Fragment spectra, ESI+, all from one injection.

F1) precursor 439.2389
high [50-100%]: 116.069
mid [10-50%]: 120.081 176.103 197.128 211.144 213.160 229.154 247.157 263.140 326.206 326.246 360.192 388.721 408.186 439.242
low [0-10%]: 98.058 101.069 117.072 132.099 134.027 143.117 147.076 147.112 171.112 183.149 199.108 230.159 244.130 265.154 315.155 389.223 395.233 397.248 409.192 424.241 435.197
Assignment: Low-mass fragments fit 116.069 C5H10NO2+, 101.069 C4H9N2O+. Retention 364 s.

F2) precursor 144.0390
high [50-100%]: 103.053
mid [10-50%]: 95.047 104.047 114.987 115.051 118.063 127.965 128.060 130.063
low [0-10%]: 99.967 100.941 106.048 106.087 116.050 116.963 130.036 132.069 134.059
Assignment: Not annotated. Retention 370 s.

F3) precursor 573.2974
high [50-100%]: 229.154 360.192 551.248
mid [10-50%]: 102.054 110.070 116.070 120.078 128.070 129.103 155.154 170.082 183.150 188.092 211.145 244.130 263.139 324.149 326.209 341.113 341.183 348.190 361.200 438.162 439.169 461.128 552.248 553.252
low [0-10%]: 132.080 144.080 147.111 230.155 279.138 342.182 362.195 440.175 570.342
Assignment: Low-mass fragments fit 155.154 C9H19N2+, 147.111 C6H15N2O2+, 116.070 C5H10NO2+, 102.054 C4H8NO2+. Retention 371 s.

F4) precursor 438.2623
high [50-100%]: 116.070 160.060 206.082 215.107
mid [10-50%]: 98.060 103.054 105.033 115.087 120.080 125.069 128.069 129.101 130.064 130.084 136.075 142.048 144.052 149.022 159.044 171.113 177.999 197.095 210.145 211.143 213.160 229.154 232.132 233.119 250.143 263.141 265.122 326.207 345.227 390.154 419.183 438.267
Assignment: Low-mass fragments fit 116.070 C5H10NO2+, 115.087 C5H11N2O+. Retention 379 s.

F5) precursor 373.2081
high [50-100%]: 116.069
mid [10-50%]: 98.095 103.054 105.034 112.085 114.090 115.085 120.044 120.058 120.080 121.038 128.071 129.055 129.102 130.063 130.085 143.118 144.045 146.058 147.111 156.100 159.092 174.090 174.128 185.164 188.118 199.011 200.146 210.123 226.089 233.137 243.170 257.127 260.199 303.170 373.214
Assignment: Tentative formulas, best first: C21H29N2O4+ (96% of fragment height). Low-mass fragments fit 116.069 C5H10NO2+, 115.085 C5H11N2O+, 98.095 C6H12N+. Retention 388 s.

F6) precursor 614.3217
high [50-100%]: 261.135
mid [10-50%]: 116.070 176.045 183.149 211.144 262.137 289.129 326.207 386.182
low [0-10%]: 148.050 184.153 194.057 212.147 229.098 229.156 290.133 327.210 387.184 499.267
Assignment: Best ion formula, uncertain: C30H44N7O7+. Retention 405 s.
Peak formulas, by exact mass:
  386.182 C19H24N5O4+
  211.144 C11H19N2O2+
  183.149 C10H19N2O+
  176.045 C8H6N3O2+
  116.070 C5H10NO2+

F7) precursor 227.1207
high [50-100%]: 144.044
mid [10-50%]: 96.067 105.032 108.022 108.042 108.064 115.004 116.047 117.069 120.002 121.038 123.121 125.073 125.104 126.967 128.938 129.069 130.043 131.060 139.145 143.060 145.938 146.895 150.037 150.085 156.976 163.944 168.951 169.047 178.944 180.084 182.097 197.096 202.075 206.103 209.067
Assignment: Low-mass fragments fit 108.064 C3H10NO3+. Retention 413 s.

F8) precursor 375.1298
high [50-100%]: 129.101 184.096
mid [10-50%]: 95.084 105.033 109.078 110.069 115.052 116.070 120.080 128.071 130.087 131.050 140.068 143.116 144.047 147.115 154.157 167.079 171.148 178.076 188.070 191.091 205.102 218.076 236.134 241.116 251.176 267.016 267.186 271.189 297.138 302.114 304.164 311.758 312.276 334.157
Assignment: Low-mass fragments fit 154.157 C10H20N+, 116.070 C5H10NO2+. Retention 426 s.

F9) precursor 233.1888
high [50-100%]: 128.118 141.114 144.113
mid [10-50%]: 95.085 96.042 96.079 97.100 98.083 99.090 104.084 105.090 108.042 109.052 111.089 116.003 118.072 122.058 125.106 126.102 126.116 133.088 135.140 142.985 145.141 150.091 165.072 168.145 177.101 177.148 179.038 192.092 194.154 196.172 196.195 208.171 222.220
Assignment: Low-mass fragments fit 97.100 C7H13+, 95.085 C7H11+. Retention 498 s.

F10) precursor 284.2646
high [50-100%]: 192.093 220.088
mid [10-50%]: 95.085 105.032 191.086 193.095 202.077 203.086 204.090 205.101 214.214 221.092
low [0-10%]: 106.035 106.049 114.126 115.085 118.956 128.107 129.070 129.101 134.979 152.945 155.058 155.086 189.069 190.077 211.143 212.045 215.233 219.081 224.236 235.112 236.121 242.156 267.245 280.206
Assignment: Low-mass fragments fit 115.085 C5H11N2O+, 114.126 C7H16N+. Retention 504 s.

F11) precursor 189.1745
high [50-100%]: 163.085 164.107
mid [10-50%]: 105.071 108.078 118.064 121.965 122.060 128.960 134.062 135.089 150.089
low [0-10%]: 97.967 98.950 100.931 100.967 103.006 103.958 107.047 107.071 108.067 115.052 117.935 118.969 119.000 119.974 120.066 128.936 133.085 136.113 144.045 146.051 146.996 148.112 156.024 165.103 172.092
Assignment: No confident match or formula. Retention 518 s.

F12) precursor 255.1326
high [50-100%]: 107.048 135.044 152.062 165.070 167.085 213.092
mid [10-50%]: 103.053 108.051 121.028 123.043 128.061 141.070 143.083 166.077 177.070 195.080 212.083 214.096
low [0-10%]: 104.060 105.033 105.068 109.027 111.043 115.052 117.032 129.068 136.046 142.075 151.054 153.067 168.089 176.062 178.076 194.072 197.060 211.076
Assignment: Best ion formula, uncertain: C12H19N2O4+. May be an in-source fragment. Some main peaks are unassigned, so the spectrum may be mixed. Retention 524 s.

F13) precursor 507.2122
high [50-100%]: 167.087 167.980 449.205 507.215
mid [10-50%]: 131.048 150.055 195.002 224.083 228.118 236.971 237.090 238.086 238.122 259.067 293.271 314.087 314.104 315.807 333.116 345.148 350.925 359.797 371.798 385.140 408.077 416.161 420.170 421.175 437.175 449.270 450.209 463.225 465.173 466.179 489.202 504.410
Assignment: Tentative formulas, best first: C25H35N2O7S+ (86% of fragment height). Losses from the precursor: H2O to 489.202, CO2 to 463.225. Retention 616 s.

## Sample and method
Sample origin: Photorhabdus or Xenorhabdus
Mass spectrometer: impact
Preparation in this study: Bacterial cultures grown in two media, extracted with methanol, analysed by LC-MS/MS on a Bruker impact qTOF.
Material: bacterial culture extract
Method: Bruker impact qTOF LC-MS/MS
Extract: methanol
Dataset: PhotoXeno Thai screen
